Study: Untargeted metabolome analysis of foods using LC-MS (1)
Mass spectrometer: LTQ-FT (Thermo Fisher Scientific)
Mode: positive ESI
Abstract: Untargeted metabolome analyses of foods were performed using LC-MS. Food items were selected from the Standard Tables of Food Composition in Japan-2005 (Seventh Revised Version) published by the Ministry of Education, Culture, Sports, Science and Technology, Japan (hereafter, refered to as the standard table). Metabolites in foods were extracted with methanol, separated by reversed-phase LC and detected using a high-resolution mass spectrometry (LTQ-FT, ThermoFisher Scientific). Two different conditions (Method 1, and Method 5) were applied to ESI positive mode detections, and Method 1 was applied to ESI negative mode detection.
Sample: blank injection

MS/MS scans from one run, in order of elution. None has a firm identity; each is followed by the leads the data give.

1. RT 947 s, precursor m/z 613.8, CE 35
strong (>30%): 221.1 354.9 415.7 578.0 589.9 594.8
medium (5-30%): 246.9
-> Likely inorganic or metal-containing ion. The spectrum may be mixed.

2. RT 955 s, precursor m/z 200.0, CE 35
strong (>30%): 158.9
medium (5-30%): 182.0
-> Likely inorganic or metal-containing ion.

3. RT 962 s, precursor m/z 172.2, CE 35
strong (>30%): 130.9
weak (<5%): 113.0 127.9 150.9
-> Ion formula probably C10H22NO+.

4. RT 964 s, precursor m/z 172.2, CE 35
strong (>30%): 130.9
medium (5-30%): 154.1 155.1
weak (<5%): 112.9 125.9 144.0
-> Ion formula probably C10H22NO+. The spectrum may be mixed.

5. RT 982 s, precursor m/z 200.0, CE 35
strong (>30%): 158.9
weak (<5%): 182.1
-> Likely inorganic or metal-containing ion.

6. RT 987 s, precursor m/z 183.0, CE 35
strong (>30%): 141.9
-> Likely inorganic or metal-containing ion. The spectrum may be mixed.

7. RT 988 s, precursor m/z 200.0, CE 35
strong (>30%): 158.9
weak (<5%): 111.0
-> Likely inorganic or metal-containing ion.

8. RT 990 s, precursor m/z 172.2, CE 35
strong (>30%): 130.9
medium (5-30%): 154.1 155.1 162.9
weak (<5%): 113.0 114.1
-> Ion formula probably C10H22NO+.
